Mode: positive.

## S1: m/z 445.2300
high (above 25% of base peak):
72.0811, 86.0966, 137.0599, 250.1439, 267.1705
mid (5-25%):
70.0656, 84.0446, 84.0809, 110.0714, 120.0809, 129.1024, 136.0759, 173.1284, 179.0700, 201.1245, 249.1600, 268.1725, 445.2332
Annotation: Small ions: 136.0759 C8H10NO+, 129.1024 C6H13N2O+, 120.0809 C8H10N+, 110.0714 C5H8N3+, 86.0966 C5H12N+, 84.0809 C5H10N+, 84.0446 C4H6NO+, 72.0811 C4H10N+, 70.0656 C4H8N+. Commonly read as 86.0966 (leucine or isoleucine immonium), 84.0809 (lysine or pipecolate immonium), 70.0656 (proline immonium), though other structures fit. Ranked ion formulas (unconfirmed): C19H33N4O8+, score 0.37. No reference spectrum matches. RT = 198 s

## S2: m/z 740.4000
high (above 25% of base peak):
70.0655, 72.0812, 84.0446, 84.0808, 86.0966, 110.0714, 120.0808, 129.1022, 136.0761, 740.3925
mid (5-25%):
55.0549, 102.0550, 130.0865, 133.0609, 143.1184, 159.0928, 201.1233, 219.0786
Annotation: Small ions: 143.1184 C7H15N2O+, 136.0761 C8H10NO+, 130.0865 C6H12NO2+, 129.1022 C6H13N2O+, 120.0808 C8H10N+, 110.0714 C5H8N3+, 102.0550 C4H8NO2+, 86.0966 C5H12N+, 84.0808 C5H10N+, 84.0446 C4H6NO+, 72.0812 C4H10N+, 70.0655 C4H8N+, 55.0549 C4H7+. Commonly read as 136.0761 (tyrosine immonium), 120.0808 (phenylalanine immonium), 110.0714 (histidine immonium), though other structures fit. No confident formula. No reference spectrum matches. RT = 199 s

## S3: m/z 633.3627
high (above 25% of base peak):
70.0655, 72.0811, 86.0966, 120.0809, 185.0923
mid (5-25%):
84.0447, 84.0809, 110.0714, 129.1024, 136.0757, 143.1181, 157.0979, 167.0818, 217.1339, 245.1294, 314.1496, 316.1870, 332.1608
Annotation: Likely formula C31H48N6O8 ([M+H]+, ion C31H49N6O8+). A better scan would help confirm this. RT = 202 s.
Peak assignments: m/z 332.1608 C17H22N3O4+ | m/z 316.1870 C14H26N3O5+ | m/z 314.1496 C17H20N3O3+ | m/z 245.1294 C14H17N2O2+ | m/z 217.1339 C13H17N2O+ | m/z 185.0923 C8H13N2O3+ | m/z 167.0818 C8H11N2O2+ | m/z 157.0979 C7H13N2O2+ | m/z 143.1181 C7H15N2O+ | m/z 136.0757 C8H10NO+ | m/z 129.1024 C6H13N2O+ | m/z 120.0809 C8H10N+ | m/z 110.0714 C5H8N3+ | m/z 86.0966 C5H12N+ | m/z 84.0809 C5H10N+ | m/z 84.0447 C4H6NO+ | m/z 72.0811 C4H10N+ | m/z 70.0655 C4H8N+

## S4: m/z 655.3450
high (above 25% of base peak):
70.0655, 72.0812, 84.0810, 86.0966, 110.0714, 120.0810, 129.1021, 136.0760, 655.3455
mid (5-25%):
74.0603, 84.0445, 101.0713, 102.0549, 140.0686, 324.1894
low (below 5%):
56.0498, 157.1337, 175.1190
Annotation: Likely formula C31H48N6O8 ([M+Na]+, ion C31H48N6NaO8+). This ion alone may not settle the call. RT = 203 s.
Peak assignments: m/z 655.3455 precursor | m/z 175.1190 C6H15N4O2+ | m/z 157.1337 C8H17N2O+ | m/z 140.0686 C5H11NNaO2+ | m/z 136.0760 C8H10NO+ | m/z 129.1021 C6H13N2O+ | m/z 120.0810 C8H10N+ | m/z 110.0714 C5H8N3+ | m/z 102.0549 C4H8NO2+ | m/z 101.0713 C4H9N2O+ | m/z 86.0966 C5H12N+ | m/z 84.0810 C5H10N+ | m/z 84.0445 C4H6NO+ | m/z 74.0603 C3H8NO+ | m/z 72.0812 C4H10N+ | m/z 70.0655 C4H8N+ | m/z 56.0498 C3H6N+

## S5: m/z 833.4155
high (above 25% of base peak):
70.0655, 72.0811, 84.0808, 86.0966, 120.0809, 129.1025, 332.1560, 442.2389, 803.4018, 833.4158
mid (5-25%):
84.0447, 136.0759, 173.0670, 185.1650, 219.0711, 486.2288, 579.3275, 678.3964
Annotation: Small ions: 136.0759 C8H10NO+, 129.1025 C6H13N2O+, 120.0809 C8H10N+, 86.0966 C5H12N+, 84.0808 C5H10N+, 84.0447 C4H6NO+, 72.0811 C4H10N+, 70.0655 C4H8N+. Commonly read as 136.0759 (tyrosine immonium), 120.0809 (phenylalanine immonium), 86.0966 (leucine or isoleucine immonium), though other structures fit. No confident formula. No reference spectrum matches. RT = 205 s

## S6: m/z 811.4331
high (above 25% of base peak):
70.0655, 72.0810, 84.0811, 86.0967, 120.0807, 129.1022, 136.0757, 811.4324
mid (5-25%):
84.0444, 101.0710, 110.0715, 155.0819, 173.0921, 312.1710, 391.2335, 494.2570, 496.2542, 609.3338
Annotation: Likely formula C38H60N8O10 ([M+Na]+, ion C38H60N8NaO10+). Likely class: Polypeptides. This ion alone may not settle the call. RT = 206 s.
Peak assignments: m/z 811.4324 precursor | m/z 609.3338 C25H46N8NaO8+ | m/z 312.1710 C18H22N3O2+ | m/z 173.0921 C7H13N2O3+ | m/z 155.0819 C7H11N2O2+ | m/z 136.0757 C8H10NO+ | m/z 129.1022 C6H13N2O+ | m/z 120.0807 C8H10N+ | m/z 110.0715 C5H8N3+ | m/z 101.0710 C4H9N2O+ | m/z 86.0967 C5H12N+ | m/z 84.0811 C5H10N+ | m/z 84.0444 C4H6NO+ | m/z 72.0810 C4H10N+ | m/z 70.0655 C4H8N+

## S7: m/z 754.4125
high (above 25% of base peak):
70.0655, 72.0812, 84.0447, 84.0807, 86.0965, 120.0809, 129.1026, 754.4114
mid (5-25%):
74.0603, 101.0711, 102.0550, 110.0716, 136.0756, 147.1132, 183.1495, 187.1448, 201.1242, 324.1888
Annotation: Likely formula C36H57N7O9 ([M+Na]+, ion C36H57N7NaO9+). This ion alone may not settle the call. RT = 211 s.
Peak assignments: m/z 754.4114 precursor | m/z 201.1242 C9H17N2O3+ | m/z 187.1448 C9H19N2O2+ | m/z 183.1495 C10H19N2O+ | m/z 147.1132 C6H15N2O2+ | m/z 136.0756 C8H10NO+ | m/z 129.1026 C6H13N2O+ | m/z 120.0809 C8H10N+ | m/z 110.0716 C5H8N3+ | m/z 102.0550 C4H8NO2+ | m/z 101.0711 C4H9N2O+ | m/z 86.0965 C5H12N+ | m/z 84.0807 C5H10N+ | m/z 84.0447 C4H6NO+ | m/z 74.0603 C3H8NO+ | m/z 72.0812 C4H10N+ | m/z 70.0655 C4H8N+

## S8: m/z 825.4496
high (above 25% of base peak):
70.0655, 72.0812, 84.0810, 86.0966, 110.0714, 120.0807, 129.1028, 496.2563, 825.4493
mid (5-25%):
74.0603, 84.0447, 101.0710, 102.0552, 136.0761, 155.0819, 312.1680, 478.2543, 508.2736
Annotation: Tentative composition C41H61N8O10+. A better scan would help confirm this. RT = 218 s.
Peak assignments: m/z 825.4493 precursor | m/z 508.2736 C19H38N7O9+ | m/z 312.1680 C13H22N5O4+ | m/z 155.0819 C7H11N2O2+ | m/z 136.0761 C8H10NO+ | m/z 129.1028 C6H13N2O+ | m/z 120.0807 C8H10N+ | m/z 110.0714 C5H8N3+ | m/z 102.0552 C4H8NO2+ | m/z 101.0710 C4H9N2O+ | m/z 86.0966 C5H12N+ | m/z 84.0810 C5H10N+ | m/z 84.0447 C4H6NO+ | m/z 74.0603 C3H8NO+ | m/z 72.0812 C4H10N+ | m/z 70.0655 C4H8N+

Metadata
Source: Mus musculus
Instrument: Q Exactive
Extract: methanol-water (1:1)
Method: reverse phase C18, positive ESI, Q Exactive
Project: ABX 3D Mouse Plates 1-16
Tags: 3DMouse
Accession: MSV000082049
